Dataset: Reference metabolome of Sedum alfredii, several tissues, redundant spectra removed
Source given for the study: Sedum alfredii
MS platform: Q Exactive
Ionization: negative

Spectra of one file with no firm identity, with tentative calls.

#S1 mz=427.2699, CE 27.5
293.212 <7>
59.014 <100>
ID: Tentative composition C23H39O7-. Confidence 0.67.
Peaks: 293.212 C18H29O3- (C5H10O4 lost); 59.014 C2H3O2-

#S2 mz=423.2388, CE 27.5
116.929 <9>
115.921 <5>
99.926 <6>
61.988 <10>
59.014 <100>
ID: Tentative composition C23H35O7-. Confidence 0.73.
Peaks: 59.014 C2H3O2-

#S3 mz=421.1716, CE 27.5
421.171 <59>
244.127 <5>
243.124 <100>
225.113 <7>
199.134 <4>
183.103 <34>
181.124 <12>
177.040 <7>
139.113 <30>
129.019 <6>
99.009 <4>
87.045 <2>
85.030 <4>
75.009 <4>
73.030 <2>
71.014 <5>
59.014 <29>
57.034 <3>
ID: Likely formula C18H30O11 ([M-H]-, ion C18H29O11-). Confidence 0.93.
Peaks: 421.171 precursor; 199.134 C11H19O3-; 183.103 C10H15O3-; 181.124 C11H17O2-; 177.040 C6H9O6-; 139.113 C9H15O-; 129.019 C5H5O4-; 71.014 C3H3O2-; 59.014 C2H3O2-

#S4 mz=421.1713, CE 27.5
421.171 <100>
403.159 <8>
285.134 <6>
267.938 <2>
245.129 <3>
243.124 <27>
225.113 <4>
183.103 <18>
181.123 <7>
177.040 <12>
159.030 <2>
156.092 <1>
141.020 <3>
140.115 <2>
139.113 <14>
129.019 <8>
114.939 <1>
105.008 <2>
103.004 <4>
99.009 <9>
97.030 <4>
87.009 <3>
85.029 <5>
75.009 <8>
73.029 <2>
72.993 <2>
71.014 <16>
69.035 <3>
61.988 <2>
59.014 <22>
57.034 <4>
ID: Likely formula C18H30O11 ([M-H]-, ion C18H29O11-). Confidence 0.94.
Peaks: 421.171 precursor; 183.103 C10H15O3-; 181.123 C11H17O2-; 177.040 C6H9O6-; 159.030 C6H7O5-; 141.020 C6H5O4-; 139.113 C9H15O-; 129.019 C5H5O4-; 103.004 C3H3O4-; 99.009 C4H3O3-; 97.030 C5H5O2-; 87.009 C3H3O3-; 85.029 C4H5O2-; 75.009 C2H3O3-; 73.029 C3H5O2-; 72.993 C2HO3-; 71.014 C3H3O2-; 69.035 C4H5O-; 59.014 C2H3O2-; 57.034 C3H5O-

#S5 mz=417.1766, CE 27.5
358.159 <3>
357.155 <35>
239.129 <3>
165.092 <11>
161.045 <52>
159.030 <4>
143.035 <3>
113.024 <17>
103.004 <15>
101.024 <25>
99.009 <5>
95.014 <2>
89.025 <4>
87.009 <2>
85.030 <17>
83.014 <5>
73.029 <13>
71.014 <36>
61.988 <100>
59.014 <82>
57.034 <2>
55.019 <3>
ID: Ion formula C19H29O10-; adduct and structure open. Confidence 1.00.
Peaks: 165.092 C10H13O2-; 161.045 C6H9O5-; 159.030 C6H7O5-; 113.024 C5H5O3-; 103.004 C3H3O4-; 101.024 C4H5O3-; 99.009 C4H3O3-; 85.030 C4H5O2-; 83.014 C4H3O2-; 73.029 C3H5O2-; 71.014 C3H3O2-; 59.014 C2H3O2-

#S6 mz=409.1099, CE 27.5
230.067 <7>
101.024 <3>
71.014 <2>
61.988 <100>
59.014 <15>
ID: Ranked ion formulas (unconfirmed): C14H21N2O12- (score 0.89, explains 100%). If C14H21N2O12-: main product ions: 230.067 C9H12NO6-, 59.014 C2H3O2-. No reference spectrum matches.

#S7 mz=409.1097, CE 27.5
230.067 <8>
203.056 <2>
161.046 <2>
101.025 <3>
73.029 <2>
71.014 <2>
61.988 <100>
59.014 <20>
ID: Ranked ion formulas (unconfirmed): C14H21N2O12- (score 0.82, explains 88%). If C14H21N2O12-: fragment formulas: 230.067 C9H12NO6-, 59.014 C2H3O2-. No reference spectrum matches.

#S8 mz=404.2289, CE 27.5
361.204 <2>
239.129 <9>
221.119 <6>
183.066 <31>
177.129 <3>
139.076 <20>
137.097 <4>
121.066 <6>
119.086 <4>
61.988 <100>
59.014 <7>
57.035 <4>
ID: Tentative composition C19H34NO8-. Confidence 0.79.
Peaks: 239.129 C13H19O4- (C6H15NO4 lost); 221.119 C13H17O3- (C6H17NO5 lost); 183.066 C9H11O4-; 139.076 C8H11O2-; 121.066 C8H9O-; 59.014 C2H3O2-

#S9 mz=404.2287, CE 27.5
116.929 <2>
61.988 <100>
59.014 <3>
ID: Tentative composition C19H34NO8-. Confidence 0.87.

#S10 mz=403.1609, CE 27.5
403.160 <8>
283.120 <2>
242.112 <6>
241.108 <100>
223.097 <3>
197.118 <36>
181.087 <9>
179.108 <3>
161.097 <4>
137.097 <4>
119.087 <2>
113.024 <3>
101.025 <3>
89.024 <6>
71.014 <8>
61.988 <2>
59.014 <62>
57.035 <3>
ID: Tentatively CC(=CC=CCC(C)C(O)CC(=O)O)C(=O)OC1OC(CO)C(O)C(O)C1O or a related isomer (C18H28O10, [M-H]-). Confidence 0.51.
Peaks: 403.160 precursor; 241.108 C12H17O5- (C6H10O5 lost); 197.118 C11H17O3-; 181.087 C10H13O3-; 137.097 C9H13O-; 89.024 C3H5O3-; 71.014 C3H3O2-; 59.014 C2H3O2-

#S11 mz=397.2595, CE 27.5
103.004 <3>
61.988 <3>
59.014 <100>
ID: Likely formula C22H38O6 ([M-H]-, ion C22H37O6-). Confidence 0.81.
Peaks: 59.014 C2H3O2-

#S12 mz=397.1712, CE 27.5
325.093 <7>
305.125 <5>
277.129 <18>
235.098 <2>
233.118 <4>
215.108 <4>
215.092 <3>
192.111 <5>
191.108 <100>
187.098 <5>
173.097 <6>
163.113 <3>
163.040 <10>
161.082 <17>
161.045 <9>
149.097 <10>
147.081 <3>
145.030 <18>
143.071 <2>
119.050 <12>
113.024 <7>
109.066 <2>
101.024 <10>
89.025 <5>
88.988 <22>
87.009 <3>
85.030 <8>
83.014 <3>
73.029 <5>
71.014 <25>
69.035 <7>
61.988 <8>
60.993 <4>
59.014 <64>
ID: Small ions: 113.024 C5H5O3-, 101.024 C4H5O3-, 85.030 C4H5O2-, 71.014 C3H3O2-, 69.035 C4H5O-, 59.014 C2H3O2-. Formula: undetermined. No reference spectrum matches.

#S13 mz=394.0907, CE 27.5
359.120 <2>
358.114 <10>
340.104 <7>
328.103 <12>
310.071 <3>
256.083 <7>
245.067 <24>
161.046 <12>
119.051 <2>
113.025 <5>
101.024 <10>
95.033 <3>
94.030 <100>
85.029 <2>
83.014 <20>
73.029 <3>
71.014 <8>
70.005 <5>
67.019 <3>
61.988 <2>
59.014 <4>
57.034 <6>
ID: Mass differences fit HCl to 358.114. Small ions: 113.025 C5H5O3-, 101.024 C4H5O3-, 94.030 C5H4NO-, 83.014 C4H3O2-, 71.014 C3H3O2-, 57.034 C3H5O-. Formula: undetermined. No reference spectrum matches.

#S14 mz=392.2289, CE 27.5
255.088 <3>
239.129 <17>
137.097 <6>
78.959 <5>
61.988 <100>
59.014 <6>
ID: Ranked ion formulas (unconfirmed): C18H34NO8- (score 0.68, explains 52%). If C18H34NO8-: main product ions: 137.097 C9H13O-, 59.014 C2H3O2-. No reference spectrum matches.

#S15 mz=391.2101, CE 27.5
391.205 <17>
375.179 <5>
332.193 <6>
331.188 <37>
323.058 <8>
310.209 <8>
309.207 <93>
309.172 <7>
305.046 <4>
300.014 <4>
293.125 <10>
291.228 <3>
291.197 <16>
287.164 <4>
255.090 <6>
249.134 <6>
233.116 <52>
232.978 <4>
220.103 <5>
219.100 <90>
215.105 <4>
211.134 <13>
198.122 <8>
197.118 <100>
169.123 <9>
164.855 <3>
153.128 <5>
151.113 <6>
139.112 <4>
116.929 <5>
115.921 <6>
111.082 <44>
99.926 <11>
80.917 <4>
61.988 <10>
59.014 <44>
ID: Small ions: 151.113 C10H15O-, 111.082 C7H11O-, 59.014 C2H3O2-. Formula: undetermined. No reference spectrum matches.

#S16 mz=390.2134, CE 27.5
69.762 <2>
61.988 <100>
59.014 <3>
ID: Ion formula C18H32NO8-; adduct and structure open. Confidence 0.98.
